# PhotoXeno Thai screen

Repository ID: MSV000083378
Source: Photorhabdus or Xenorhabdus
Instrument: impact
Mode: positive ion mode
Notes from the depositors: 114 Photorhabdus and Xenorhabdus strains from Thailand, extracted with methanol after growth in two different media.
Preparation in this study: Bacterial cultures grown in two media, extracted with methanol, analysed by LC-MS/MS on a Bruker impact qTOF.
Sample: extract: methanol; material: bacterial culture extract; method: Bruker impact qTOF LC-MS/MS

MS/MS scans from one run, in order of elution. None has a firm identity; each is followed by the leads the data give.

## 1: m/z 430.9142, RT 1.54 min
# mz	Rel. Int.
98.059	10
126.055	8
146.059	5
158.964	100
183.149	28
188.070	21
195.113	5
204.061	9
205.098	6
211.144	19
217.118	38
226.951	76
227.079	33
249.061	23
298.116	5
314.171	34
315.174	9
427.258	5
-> Likely inorganic or metal-containing ion. This scan alone may not settle the call. Estimated probability 0.62.

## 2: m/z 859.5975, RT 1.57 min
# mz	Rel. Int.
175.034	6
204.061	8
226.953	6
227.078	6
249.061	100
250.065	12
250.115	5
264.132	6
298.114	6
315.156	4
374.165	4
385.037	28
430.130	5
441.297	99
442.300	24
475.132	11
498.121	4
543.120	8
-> Ion formula C52H84NaO8+; adduct and structure open. This scan alone may not settle the call. Estimated probability 0.92.
Assigned peaks: m/z 175.034 C8H8NaO3+ | m/z 249.061 C9H13O8+

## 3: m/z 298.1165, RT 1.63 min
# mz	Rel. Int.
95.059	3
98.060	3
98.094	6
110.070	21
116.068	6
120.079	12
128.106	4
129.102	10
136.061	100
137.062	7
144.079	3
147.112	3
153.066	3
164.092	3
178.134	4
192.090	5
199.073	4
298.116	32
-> Tentative composition C11H16N5O5+. This scan alone may not settle the call. Estimated probability 0.76.
Assigned peaks: m/z 98.094 C6H12N+ | m/z 110.070 C5H8N3+ | m/z 128.106 C7H14NO+ | m/z 129.102 C6H13N2O+ | m/z 136.061 C5H6N5+ | m/z 178.134 C10H16N3+ | m/z 298.116 precursor

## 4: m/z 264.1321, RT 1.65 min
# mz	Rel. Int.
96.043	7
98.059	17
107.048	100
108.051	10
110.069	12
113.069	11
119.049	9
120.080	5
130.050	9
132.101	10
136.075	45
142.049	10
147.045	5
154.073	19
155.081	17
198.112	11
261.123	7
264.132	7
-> Ranked ion formulas (unconfirmed): C13H18N3O3+ (96% of fragment height). Top candidate: [M+H]+ of C13H17N3O3. If C13H18N3O3+: peaks explained: 198.112 C10H16NO3+, 155.081 C7H11N2O2+, 147.045 C9H7O2+, 142.049 C6H8NO3+, 136.075 C8H10NO+, 132.101 C6H14NO2+, 130.050 C5H8NO3+, 119.049 C8H7O+, 113.069 C5H9N2O+, 110.069 C5H8N3+, 107.048 C7H7O+, 98.059 C5H8NO+, 96.043 C5H6NO+.

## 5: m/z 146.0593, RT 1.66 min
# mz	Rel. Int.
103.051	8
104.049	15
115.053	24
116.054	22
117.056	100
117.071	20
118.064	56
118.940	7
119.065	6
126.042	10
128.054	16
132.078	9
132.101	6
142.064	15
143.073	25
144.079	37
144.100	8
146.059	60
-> Ion formula C9H8NO+; adduct and structure open. This scan alone may not settle the call. Estimated probability 0.98.
Assigned peaks: m/z 104.049 C7H6N+ (C2H2O lost) | m/z 118.064 C8H8N+ (CO lost) | m/z 146.059 precursor

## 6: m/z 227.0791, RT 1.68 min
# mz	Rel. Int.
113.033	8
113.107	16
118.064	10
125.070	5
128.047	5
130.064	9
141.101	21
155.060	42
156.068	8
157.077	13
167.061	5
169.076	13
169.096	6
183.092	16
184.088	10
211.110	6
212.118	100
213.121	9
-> Tentative composition C11H12N2NaO2+. This ion alone may not settle the call. Some main peaks are unassigned, so the spectrum may be mixed.

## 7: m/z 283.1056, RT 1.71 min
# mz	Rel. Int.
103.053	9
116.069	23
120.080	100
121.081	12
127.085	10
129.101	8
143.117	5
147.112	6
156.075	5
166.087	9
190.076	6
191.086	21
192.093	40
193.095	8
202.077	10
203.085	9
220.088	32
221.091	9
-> [M+Na]+ of C14H16N2O3; probably cyclo(tyrosyl-prolyl), O=C1NC(Cc2ccc(O)cc2)C(=O)N2CCCC12 or a near isomer. This ion alone may not settle the call. Estimated probability 0.84.
Assigned peaks: m/z 103.053 C8H7+ | m/z 116.069 C5H10NO2+ | m/z 129.101 C6H13N2O+

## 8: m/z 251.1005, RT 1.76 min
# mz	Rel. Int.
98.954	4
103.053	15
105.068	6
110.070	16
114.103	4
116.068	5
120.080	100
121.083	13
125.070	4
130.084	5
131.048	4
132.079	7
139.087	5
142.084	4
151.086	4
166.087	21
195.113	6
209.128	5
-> Tentative composition C12H15N2O4+. Estimated probability 0.58.
Assigned peaks: m/z 103.053 C8H7+ | m/z 105.068 C8H9+ | m/z 125.070 C6H9N2O+ | m/z 131.048 C9H7O+ | m/z 132.079 C9H10N+ | m/z 139.087 C7H11N2O+ | m/z 151.086 C8H11N2O+ | m/z 166.087 C9H12NO2+ (C3H3NO2 lost) | m/z 195.113 C10H15N2O2+ (C2O2 lost)

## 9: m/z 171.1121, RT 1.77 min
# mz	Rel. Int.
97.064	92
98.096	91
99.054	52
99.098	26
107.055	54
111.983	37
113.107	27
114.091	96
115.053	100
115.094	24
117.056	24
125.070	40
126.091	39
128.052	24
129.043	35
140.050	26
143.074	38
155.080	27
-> Tentative composition C8H15N2O2+. Some main peaks are unassigned, so the spectrum may be mixed.

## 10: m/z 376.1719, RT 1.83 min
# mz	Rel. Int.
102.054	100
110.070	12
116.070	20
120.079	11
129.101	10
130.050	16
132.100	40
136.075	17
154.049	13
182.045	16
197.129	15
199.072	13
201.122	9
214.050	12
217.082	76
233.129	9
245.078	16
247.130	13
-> Likely formula C15H25N3O8 ([M+H]+, ion C15H26N3O8+). Estimated probability 0.94.
Assigned peaks: m/z 102.054 C4H8NO2+ | m/z 110.070 C5H8N3+ | m/z 116.070 C5H10NO2+ | m/z 129.101 C6H13N2O+ | m/z 130.050 C5H8NO3+ | m/z 132.100 C6H14NO2+ | m/z 136.075 C8H10NO+ | m/z 154.049 C7H8NO3+ | m/z 182.045 C8H8NO4+ | m/z 197.129 C10H17N2O2+ | m/z 201.122 C9H17N2O3+ | m/z 214.050 C12H8NO3+ | m/z 217.082 C8H13N2O5+ | m/z 233.129 C13H17N2O2+
Chance of each structure for C15H25N3O8 [M+H]+: Asp-Glu-Ile, CCC(C)C(NC(=O)C(CCC(=O)O)NC(=O)C(N)CC(=O)O)C(=O)O (0.07) | Asp-Glu-Leu, CC(C)CC(NC(=O)C(CCC(=O)O)NC(=O)C(N)CC(=O)O)C(=O)O (0.06) | not listed (0.87)

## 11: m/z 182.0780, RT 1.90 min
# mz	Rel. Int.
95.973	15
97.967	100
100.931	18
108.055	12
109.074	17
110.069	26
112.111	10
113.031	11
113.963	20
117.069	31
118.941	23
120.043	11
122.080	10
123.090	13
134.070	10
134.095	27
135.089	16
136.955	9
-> Unknown.

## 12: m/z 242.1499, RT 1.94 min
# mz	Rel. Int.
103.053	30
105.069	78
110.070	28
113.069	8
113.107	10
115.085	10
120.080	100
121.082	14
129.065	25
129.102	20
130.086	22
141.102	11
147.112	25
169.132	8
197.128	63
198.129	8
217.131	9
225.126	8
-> Tentative composition C11H20N3O3+. This scan alone may not settle the call. Estimated probability 0.78.
Assigned peaks: m/z 103.053 C8H7+ | m/z 105.069 C8H9+ | m/z 110.070 C5H8N3+ | m/z 113.069 C5H9N2O+ | m/z 113.107 C6H13N2+ | m/z 115.085 C5H11N2O+ | m/z 129.065 C5H9N2O2+ | m/z 129.102 C6H13N2O+ | m/z 130.086 C6H12NO2+ | m/z 141.102 C7H13N2O+ | m/z 147.112 C6H15N2O2+ (C5H5NO lost) | m/z 169.132 C9H17N2O+ (C2H3NO2 lost) | m/z 197.128 C10H17N2O2+ (CH3NO lost)

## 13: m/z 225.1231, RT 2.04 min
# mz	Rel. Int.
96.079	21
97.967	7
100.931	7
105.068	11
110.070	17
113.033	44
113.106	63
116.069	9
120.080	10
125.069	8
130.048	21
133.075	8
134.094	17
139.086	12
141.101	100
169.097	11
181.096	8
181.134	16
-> Tentative composition C11H17N2O3+. Estimated probability 0.73.
Assigned peaks: m/z 96.079 C6H10N+ | m/z 105.068 C8H9+ | m/z 113.033 C4H5N2O2+ | m/z 113.106 C6H13N2+ | m/z 116.069 C5H10NO2+ | m/z 125.069 C6H9N2O+ | m/z 130.048 C5H8NO3+ (C6H9N lost) | m/z 133.075 C8H9N2+ (C3H8O3 lost) | m/z 134.094 C9H12N+ (C2H5NO3 lost) | m/z 139.086 C7H11N2O+ (C4H6O2 lost) | m/z 141.101 C7H13N2O+ (C4H4O2 lost) | m/z 169.097 C8H13N2O2+ (C3H4O lost) | m/z 181.096 C9H13N2O2+ (C2H4O lost) | m/z 181.134 C10H17N2O+ (CO2 lost)

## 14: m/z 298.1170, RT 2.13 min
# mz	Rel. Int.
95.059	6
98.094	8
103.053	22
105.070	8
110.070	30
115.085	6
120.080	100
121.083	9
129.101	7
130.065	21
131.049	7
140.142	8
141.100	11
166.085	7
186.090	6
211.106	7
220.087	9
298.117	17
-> Ranked ion formulas (unconfirmed): C16H16N3O3+ (96% of fragment height). Top candidate: [M+H]+ of C16H15N3O3. If C16H16N3O3+: peaks explained: 220.087 C14H10N3+, 186.090 C12H12NO+, 166.085 C9H12NO2+, 131.049 C9H7O+, 130.065 C9H8N+, 110.070 C5H8N3+, 105.070 C8H9+, 103.053 C8H7+, 95.059 C5H7N2+.

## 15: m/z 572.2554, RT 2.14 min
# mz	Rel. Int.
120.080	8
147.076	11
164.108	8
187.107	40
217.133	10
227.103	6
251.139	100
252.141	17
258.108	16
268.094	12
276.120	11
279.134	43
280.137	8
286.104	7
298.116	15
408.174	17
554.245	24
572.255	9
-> Neutral losses: H2O to 554.245. Ranked ion formulas (unconfirmed): C25H44NNaO10P+ (100% of fragment height); C29H38N3O9+ (100% of fragment height).
